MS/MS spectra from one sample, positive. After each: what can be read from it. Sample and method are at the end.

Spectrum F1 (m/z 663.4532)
183.0435 5
191.9055 5
251.0501 7
307.1104 14
327.0791 48
328.0797 9
383.1445 48
384.1543 9
429.0969 8
430.0982 4
439.2016 53 C26H32O4P+
440.2062 12
441.2048 4
452.7256 8
495.2660 100 C30H40O4P+
496.2658 28
497.2964 4
551.3245 32
552.3373 21 C34H49O4P+•
607.3497 8
607.3998 29
608.3909 23
609.4098 6 C38H58O4P+ (loss of C4H6)
660.4628 8
660.9611 5
661.4534 12
661.9464 6
663.4512 82 C42H64O4P+ (precursor)
ID: [M+H]+ of C42H63O4P; probably Tris(2,4-di-tert-butylphenyl)phosphate, CC(C)(C)c1ccc(OP(=O)(Oc2ccc(C(C)(C)C)cc2C(C)(C)C)Oc2ccc(C(C)(C)C)cc2C(C)(C)C)c(C(C)(C)C)c1 or a near isomer. Class: Organic phosphoric acids and derivatives. RT 14.4 min.
Chance of each structure for C42H63O4P [M+H]+: Tris(2,4-di-tert-butylphenyl)phosphate, CC(C)(C)c1ccc(OP(=O)(Oc2ccc(C(C)(C)C)cc2C(C)(C)C)Oc2ccc(C(C)(C)C)cc2C(C)(C)C)c(C(C)(C)C)c1 0.39; tris(3,5-ditert-butylphenyl) phosphate, CC(C)(C)c1cc(OP(=O)(Oc2cc(C(C)(C)C)cc(C(C)(C)C)c2)Oc2cc(C(C)(C)C)cc(C(C)(C)C)c2)cc(C(C)(C)C)c1 0.03; not listed 0.58

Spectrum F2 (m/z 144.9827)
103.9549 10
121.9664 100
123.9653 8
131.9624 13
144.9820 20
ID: Reads as inorganic or metal-containing ion. RT 14.1 min.

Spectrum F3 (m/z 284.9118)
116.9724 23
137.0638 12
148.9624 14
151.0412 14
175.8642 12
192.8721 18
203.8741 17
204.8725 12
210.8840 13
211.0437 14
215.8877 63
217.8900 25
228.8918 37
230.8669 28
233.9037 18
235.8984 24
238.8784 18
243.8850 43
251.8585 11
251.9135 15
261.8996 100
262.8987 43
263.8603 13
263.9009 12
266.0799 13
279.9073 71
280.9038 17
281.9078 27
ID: Reads as inorganic or metal-containing ion. RT 14.0 min.

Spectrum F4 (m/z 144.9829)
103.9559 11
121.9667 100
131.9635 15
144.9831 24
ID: Reads as inorganic or metal-containing ion. A better scan would help confirm this. RT 14.1 min.

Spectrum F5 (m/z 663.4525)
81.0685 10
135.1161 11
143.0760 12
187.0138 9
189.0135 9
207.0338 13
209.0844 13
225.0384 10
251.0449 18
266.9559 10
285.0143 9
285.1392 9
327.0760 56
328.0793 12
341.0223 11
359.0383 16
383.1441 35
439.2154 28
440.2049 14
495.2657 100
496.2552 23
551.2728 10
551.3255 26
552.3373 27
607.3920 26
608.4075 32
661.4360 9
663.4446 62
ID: Neutral losses: C4H8 to 607.3920. RT 14.4 min.

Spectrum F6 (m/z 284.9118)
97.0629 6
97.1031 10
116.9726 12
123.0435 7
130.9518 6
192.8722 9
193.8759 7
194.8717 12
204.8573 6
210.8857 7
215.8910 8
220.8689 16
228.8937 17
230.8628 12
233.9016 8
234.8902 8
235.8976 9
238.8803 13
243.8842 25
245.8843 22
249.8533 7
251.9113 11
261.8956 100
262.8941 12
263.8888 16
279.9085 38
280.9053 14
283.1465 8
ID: Reads as inorganic or metal-containing ion. RT 14.2 min.

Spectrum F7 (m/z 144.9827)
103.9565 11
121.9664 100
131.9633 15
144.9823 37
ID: Reads as inorganic or metal-containing ion. RT 14.2 min.

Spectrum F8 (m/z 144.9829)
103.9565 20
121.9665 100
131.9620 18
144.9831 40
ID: Reads as inorganic or metal-containing ion. RT 14.3 min.

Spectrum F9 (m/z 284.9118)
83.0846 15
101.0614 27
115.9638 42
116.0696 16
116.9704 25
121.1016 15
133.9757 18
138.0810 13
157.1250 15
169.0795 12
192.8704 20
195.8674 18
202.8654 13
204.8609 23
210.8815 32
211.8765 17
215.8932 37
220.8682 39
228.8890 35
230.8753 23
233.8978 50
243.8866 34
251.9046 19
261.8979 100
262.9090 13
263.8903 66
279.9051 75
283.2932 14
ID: Reads as inorganic or metal-containing ion. RT 14.1 min.

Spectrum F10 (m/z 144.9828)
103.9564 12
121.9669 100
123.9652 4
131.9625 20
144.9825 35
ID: Probably not a sample metabolite as such: iron adduct ion, FeC3H7NO2+. A better scan would help confirm this. RT 14.1 min.

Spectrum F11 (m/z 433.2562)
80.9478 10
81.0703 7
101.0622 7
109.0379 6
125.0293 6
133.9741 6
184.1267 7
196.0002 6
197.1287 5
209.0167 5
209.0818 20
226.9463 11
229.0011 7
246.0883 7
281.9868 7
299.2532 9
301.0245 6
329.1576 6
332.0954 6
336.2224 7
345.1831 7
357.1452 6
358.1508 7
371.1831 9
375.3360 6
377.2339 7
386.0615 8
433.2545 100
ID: Ion formula probably C23H38NaO6+. RT 14.4 min.

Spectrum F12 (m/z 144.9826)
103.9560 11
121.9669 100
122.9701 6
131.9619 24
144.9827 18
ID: Probably not a sample metabolite as such: iron adduct ion, FeC3H7NO2+. A better scan would help confirm this. RT 14.1 min.

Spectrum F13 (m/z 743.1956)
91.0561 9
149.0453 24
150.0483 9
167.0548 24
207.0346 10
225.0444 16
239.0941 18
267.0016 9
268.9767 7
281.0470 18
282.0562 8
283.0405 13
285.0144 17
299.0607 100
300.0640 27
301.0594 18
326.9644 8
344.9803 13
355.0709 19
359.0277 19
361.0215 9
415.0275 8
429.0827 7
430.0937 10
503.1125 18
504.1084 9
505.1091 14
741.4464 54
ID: Reads as siloxane background ion. RT 14.2 min.

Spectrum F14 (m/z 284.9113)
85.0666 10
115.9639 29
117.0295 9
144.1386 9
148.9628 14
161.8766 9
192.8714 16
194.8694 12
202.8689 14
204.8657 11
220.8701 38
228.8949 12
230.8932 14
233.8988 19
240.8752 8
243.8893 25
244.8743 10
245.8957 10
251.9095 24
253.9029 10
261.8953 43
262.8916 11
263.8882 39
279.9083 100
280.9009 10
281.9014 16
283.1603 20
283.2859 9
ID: Reads as inorganic or metal-containing ion. RT 14.1 min.

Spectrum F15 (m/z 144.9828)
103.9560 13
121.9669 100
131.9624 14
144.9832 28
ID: Reads as inorganic or metal-containing ion. A better scan would help confirm this. RT 14.2 min.

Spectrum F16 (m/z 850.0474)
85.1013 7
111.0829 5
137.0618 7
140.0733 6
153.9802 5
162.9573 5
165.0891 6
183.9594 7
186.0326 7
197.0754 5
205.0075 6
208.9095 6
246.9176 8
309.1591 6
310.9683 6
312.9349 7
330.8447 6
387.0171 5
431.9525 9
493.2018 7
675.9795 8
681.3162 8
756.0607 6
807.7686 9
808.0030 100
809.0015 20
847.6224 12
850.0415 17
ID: Neutral losses: C3H6 to 808.0030. RT 14.5 min.

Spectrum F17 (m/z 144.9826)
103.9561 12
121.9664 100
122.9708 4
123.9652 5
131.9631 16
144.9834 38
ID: Reads as inorganic or metal-containing ion. A better scan would help confirm this. RT 14.2 min.

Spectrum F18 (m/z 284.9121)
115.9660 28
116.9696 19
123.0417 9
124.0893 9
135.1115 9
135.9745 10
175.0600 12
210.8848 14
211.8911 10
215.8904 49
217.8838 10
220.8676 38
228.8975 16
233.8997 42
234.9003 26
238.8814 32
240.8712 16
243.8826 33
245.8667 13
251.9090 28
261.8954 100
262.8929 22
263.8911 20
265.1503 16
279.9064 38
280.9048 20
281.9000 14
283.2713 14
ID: Reads as inorganic or metal-containing ion. RT 14.1 min.

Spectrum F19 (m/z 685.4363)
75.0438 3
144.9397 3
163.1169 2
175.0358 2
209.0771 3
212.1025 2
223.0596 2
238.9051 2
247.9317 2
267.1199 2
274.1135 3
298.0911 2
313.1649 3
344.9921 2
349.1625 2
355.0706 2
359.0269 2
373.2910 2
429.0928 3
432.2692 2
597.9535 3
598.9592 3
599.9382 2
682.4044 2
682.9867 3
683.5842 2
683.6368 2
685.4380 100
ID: The ion is C42H63NaO4P+. Another ion of the same compound would help confirm this. RT 14.3 min.

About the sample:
Mass spectrometer: maXis 4G
Sample: run type: blank
Study: Nobel twin study blood plasma
